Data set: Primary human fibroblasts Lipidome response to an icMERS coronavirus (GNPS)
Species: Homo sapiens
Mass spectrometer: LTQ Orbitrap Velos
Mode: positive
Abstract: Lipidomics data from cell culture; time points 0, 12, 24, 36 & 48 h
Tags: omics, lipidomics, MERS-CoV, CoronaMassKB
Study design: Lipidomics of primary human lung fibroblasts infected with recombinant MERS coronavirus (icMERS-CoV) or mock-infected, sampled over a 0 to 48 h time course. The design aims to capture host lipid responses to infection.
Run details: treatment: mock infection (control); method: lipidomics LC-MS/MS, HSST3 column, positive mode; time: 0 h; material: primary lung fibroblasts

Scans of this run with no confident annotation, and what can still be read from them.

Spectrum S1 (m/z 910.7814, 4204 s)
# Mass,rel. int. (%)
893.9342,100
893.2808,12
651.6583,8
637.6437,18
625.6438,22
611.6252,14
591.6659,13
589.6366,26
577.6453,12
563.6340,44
Ion formula probably C58H104NO6+. A better scan would help confirm this.

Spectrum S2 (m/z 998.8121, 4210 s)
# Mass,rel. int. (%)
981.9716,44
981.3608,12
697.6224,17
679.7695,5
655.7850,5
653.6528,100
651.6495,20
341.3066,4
Fragment formulas: 697.6224 C50H81O+, 653.6528 C46H85O+. Ion formula probably C65H108NO6+.

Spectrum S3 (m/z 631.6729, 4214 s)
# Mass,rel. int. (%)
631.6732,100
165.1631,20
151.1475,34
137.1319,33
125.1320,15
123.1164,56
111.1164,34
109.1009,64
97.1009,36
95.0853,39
Ion formula probably C44H87O+. Estimated probability 0.59.

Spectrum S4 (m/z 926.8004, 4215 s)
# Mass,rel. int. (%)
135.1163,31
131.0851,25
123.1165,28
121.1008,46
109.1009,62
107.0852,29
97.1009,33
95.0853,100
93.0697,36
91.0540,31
Ion formula probably C59H106NO6+.

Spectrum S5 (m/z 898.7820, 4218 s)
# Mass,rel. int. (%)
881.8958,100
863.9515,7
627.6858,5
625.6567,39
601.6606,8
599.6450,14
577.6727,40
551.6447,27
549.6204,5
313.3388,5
Ion formula probably C57H104NO6+. A better scan would help confirm this.

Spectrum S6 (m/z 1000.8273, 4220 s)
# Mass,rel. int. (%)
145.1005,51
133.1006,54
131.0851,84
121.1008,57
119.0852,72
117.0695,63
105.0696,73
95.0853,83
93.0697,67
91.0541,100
Small ions: 131.0851 C10H11+, 119.0852 C9H11+, 105.0696 C8H9+, 95.0853 C7H11+, 91.0541 C7H7+. Often a marker: 91.0541 (benzyl or tropylium); isomers are possible.

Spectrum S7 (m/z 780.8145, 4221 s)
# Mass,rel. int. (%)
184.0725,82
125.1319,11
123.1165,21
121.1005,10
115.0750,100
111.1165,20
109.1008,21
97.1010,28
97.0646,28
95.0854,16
Small ions: 123.1165 C9H15+, 111.1165 C8H15+, 109.1008 C8H13+, 97.1010 C7H13+, 95.0854 C7H11+.

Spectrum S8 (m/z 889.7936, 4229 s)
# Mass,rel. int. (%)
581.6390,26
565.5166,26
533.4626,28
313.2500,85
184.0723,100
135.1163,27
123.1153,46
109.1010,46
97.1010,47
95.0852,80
Small ions: 135.1163 C10H15+, 109.1010 C8H13+, 97.1010 C7H13+, 95.0852 C7H11+.
